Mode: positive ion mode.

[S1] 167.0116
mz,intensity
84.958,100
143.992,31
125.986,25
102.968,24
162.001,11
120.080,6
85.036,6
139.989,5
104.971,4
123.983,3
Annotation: Reads as inorganic or metal-containing ion. Eluted at 4.1 min.

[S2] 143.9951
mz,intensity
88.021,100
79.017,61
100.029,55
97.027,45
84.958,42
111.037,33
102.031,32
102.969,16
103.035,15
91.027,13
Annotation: Fragments with one fitting formula: 79.017 C5H3O+. Eluted at 4.3 min.

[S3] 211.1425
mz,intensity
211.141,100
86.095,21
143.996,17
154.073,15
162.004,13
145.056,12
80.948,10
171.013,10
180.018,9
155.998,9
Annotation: Fragments with one fitting formula: 86.095 C5H12N+. Possible markers: 86.095 (leucine or isoleucine immonium). Eluted at 4.3 min.

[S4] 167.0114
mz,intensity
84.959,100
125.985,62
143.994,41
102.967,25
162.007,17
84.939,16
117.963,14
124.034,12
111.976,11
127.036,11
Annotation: Reads as inorganic or metal-containing ion. Eluted at 4.7 min.

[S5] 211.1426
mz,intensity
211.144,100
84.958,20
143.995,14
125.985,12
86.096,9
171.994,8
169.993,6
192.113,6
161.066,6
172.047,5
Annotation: Ion formula probably C11H19N2O2+. A better scan would help confirm this. Eluted at 4.9 min.

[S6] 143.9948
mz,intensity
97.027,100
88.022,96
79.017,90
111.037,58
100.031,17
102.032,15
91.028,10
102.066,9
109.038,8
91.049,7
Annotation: Fragments with one fitting formula: 79.017 C5H3O+. Eluted at 4.9 min.

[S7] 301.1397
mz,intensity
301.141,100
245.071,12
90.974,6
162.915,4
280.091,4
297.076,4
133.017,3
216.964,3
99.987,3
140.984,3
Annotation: Ion formula probably C16H22NaO4+. A better scan would help confirm this. Eluted at 5.0 min.

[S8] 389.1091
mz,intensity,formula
225.041,100,
223.063,81,
227.023,32,
226.042,29,
209.010,21,
299.062,19,
207.032,17,
167.053,14,C9H7F2N+•
228.031,13,
267.001,13,
Annotation: Ion formula probably C18H17F3N2NaO3+. Eluted at 5.1 min.
Candidates for C18H17F3N2O3 [M+Na]+, with the chance of each: Ridogrel, O=C(O)CCCCON=C(c1cccnc1)c1cccc(C(F)(F)F)c1, p=0.30; something else, p=0.70

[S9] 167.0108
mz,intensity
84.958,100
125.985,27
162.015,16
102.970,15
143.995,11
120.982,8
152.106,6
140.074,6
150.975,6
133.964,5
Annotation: Reads as calcium adduct ion (CaC5H7N2O2+). Eluted at 5.2 min.

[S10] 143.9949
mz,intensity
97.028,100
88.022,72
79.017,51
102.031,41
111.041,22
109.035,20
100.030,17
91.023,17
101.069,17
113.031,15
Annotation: Not annotated. Eluted at 5.4 min.

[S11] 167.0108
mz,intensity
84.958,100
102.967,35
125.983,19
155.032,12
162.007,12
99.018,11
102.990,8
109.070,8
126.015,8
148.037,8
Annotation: Reads as inorganic or metal-containing ion. Eluted at 5.8 min.

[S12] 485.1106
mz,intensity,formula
485.111,100,C23H21F3N2NaO3S+ (precursor)
251.040,5,
223.062,2,
261.037,1,
225.058,1,C11H13O3S+
227.031,1,
207.035,1,
252.038,1,
299.059,1,
253.032,1,
Annotation: Ion formula probably C23H21F3N2NaO3S+. This ion alone may not settle the call. Eluted at 5.9 min.

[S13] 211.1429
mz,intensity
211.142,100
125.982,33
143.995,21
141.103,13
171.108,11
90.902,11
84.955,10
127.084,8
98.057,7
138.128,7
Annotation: Ion formula C11H19N2O2+; adduct and structure open. A better scan would help confirm this. Eluted at 6.0 min.

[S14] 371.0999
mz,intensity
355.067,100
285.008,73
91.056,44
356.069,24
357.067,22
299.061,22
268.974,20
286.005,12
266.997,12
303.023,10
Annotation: Reads as siloxane background ion. Eluted at 6.7 min.

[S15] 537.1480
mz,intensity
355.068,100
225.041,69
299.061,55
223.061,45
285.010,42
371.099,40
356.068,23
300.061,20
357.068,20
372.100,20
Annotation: Reads as siloxane background ion. Eluted at 6.7 min.

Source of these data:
Instrument: maXis
Method: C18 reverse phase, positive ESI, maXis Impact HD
Run type: blank
Data set: HMP cultures full set
Tags: bacteria, cultures, gut
Accession: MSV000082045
